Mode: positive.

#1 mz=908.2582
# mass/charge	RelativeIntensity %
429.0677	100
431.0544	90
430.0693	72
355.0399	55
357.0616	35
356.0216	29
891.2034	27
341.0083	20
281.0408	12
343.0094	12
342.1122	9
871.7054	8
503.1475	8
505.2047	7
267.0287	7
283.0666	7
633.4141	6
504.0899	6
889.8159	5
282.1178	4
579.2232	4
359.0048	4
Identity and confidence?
Reads as siloxane background ion. A better scan would help confirm this. Estimated probability 0.93. Observed at 1451 s.

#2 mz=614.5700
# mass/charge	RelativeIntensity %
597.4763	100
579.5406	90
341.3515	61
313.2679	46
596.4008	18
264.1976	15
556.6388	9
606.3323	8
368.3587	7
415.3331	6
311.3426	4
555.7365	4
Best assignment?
Best ion formula, uncertain: C37H76NO5+. Observed at 1456 s.

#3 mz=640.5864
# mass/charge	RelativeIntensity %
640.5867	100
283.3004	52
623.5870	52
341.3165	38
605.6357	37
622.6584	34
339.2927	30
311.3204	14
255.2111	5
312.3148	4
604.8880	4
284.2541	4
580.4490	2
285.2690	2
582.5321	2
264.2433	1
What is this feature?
Best ion formula, uncertain: C39H78NO5+. Class: Glycerolipids. Estimated probability 0.76. Observed at 1461 s.
Assigned peaks: m/z 255.2111 C19H27+; m/z 283.3004 C19H39O+; m/z 339.2927 C24H37N+•; m/z 640.5867 C39H78NO5+ precursor

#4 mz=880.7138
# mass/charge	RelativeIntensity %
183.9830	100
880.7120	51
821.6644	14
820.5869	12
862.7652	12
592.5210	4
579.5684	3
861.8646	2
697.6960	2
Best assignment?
Best ion formula, uncertain: C52H99NO7P+. A better scan would help confirm this. Some main peaks are unassigned, so the spectrum may be mixed. Observed at 1462 s.

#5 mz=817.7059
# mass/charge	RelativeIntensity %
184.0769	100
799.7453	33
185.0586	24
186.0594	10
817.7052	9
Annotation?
Tentatively the lipid SM 42:1;O2 (C47H95N2O6P, [M+H]+). What was isolated is the M+2 isotope of that ion. Estimated probability 0.61. Observed at 1463 s.

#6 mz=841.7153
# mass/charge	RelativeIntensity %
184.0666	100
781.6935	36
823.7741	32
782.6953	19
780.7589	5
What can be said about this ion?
Best ion formula, uncertain: C49H98N2O6P+. Some main peaks are unassigned, so the spectrum may be mixed. Observed at 1464 s.

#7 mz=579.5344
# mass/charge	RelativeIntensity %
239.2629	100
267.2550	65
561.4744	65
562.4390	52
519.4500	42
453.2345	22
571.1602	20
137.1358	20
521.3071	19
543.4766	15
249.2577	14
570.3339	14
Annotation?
Ion formula C37H71O4+; adduct and structure open. A better scan would help confirm this. Observed at 1465 s.

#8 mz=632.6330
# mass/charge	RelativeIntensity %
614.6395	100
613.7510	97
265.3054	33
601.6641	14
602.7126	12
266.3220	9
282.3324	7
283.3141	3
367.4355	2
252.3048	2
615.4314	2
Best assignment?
Reads as inorganic or metal-containing ion. A better scan would help confirm this. Estimated probability 0.78. Observed at 1467 s.

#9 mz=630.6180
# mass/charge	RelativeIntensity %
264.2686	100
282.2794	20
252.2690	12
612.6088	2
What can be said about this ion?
Tentatively the lipid Cer 42:2;O2 (C42H81NO3, [M+H-H2O]+). Estimated probability 0.67. Observed at 1468 s.
Assigned peaks: m/z 252.2690 C17H34N+; m/z 264.2686 C18H34N+; m/z 282.2794 C18H36NO+

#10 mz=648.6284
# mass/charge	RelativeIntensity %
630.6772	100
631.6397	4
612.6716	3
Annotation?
Best ion formula, uncertain: C42H82NO3+. Some main peaks are unassigned, so the spectrum may be mixed. Observed at 1470 s.

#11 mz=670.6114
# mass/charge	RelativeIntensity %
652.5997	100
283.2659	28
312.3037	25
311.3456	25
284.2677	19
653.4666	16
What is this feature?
Best ion formula, uncertain: C42H81NNaO3+. Another ion of the same compound would help confirm this. Observed at 1473 s.

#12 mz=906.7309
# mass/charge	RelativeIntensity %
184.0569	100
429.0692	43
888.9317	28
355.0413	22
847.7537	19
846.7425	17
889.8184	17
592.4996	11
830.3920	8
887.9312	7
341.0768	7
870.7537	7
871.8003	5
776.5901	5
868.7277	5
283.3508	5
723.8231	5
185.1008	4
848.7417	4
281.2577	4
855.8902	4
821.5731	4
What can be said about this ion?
Best ion formula, uncertain: C54H101NO7P+. A better scan would help confirm this. Observed at 1476 s.

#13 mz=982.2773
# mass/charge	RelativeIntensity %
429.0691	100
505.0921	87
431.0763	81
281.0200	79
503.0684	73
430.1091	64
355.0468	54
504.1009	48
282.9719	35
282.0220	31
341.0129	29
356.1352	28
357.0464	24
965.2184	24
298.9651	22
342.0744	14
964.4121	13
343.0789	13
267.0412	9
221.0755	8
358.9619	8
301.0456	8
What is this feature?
Best ion formula, uncertain: C43H52NO25+. A better scan would help confirm this. Estimated probability 0.72. Observed at 1481 s.
Assigned peaks: m/z 341.0129 C13H9O11+; m/z 342.0744 C18H14O7+•; m/z 356.1352 C16H22NO8+; m/z 357.0464 C14H13O11+; m/z 430.1091 C18H22O12+•; m/z 431.0763 C24H15O8+; m/z 505.0921 C30H17O8+

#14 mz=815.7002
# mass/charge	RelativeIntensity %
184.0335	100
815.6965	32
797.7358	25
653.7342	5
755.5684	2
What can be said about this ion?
Best ion formula, uncertain: C47H96N2O6P+. Some main peaks are unassigned, so the spectrum may be mixed. Observed at 1484 s.

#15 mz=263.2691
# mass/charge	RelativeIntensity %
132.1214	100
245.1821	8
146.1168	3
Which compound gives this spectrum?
Best ion formula, uncertain: C14H35N2O2+. A better scan would help confirm this. Some main peaks are unassigned, so the spectrum may be mixed. Observed at 1487 s.

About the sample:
MS platform: LTQ Velos ETD
Method: LC-MS/MS lipidomics positive mode
Run type: pooled QC
Dataset: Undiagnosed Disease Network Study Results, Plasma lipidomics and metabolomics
